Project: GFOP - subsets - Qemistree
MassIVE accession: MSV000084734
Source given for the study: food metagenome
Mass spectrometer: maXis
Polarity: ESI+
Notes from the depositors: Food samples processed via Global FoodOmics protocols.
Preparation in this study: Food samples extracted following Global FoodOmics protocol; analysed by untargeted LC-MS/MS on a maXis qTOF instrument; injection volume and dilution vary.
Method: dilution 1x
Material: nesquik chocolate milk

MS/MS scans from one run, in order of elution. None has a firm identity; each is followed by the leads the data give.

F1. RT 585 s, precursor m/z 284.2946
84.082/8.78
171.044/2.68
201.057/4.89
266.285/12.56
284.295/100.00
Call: Composition C18H38NO+; not identified further. A better scan would help confirm this.

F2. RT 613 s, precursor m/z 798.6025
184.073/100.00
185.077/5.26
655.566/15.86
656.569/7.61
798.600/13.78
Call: Tentative composition C45H85NO8P+. Class: Glycerophospholipids. (p = 0.89).
Peak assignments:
798.600 = C45H85NO8P+ precursor
655.566 = C43H75O4+
184.073 = C5H15NO4P+

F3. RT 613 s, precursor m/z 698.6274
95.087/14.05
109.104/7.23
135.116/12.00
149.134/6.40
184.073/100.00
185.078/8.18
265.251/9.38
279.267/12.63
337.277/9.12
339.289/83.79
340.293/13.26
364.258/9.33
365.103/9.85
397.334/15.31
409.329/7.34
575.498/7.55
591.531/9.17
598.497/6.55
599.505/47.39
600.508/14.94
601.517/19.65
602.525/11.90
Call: Fragments with one fitting formula: 135.116 C10H15+.

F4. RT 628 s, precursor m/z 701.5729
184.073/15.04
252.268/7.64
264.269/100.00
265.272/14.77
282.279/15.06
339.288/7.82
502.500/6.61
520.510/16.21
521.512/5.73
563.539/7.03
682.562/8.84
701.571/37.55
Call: Probably HexCer 34:1;O2, C40H77NO8, as [M+H]+. What was isolated is the M+1 isotope of that ion. (p = 0.72)

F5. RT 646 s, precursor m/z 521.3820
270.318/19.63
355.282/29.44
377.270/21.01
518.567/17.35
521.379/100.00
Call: Composition C29H54NaO6+; not identified further. A better scan would help confirm this.

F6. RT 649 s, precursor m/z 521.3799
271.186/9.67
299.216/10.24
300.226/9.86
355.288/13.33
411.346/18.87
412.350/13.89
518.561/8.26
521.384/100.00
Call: Composition C29H54NaO6+; not identified further. A better scan would help confirm this.

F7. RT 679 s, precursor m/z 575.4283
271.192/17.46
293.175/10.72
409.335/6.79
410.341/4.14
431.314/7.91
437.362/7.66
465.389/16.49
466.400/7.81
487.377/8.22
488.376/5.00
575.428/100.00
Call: Composition C33H60NaO6+; not identified further. Class: Glycerolipids. (p = 0.98).
Peak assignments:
575.428 = C33H60NaO6+ precursor
465.389 = C27H54NaO4+
431.314 = C25H44NaO4+
293.175 = C17H25O4+

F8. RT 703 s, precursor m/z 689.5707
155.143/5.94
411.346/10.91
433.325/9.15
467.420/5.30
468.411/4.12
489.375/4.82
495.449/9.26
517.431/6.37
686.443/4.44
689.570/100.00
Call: Tentative composition C41H78NaO6+. (p = 0.59).
Peak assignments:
689.570 = C41H78NaO6+ precursor
467.420 = C31H56NaO+
433.325 = C25H46NaO4+
155.143 = C10H19O+

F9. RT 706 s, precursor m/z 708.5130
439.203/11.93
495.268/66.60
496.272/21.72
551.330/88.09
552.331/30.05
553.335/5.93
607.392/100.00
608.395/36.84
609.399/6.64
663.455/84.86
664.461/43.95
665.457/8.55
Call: Formula candidates: C37H75NO9P+ (score 0.13, explains 76%). Precursor loses C2H7N to 663.455.

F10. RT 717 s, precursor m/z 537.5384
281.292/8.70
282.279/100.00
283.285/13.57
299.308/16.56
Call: Tentatively N-[2-(hexadecanoylamino)ethyl]hexadecanamide, CCCCCCCCCCCCCCCC(=O)NCCNC(=O)CCCCCCCCCCCCCCC or a related isomer (C34H68N2O2, [M+H]+). Class: Fatty Acyls. (p = 0.68).
Candidates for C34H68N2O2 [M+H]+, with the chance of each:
N-[2-(hexadecanoylamino)ethyl]hexadecanamide, CCCCCCCCCCCCCCCC(=O)NCCNC(=O)CCCCCCCCCCCCCCC 68%
none of these 32%
Peak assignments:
282.279 = C18H36NO+
281.292 = C18H37N2+

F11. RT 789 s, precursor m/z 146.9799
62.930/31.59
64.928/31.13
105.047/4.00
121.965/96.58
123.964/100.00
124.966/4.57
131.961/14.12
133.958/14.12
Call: Reads as inorganic or metal-containing ion. (p = 0.80)
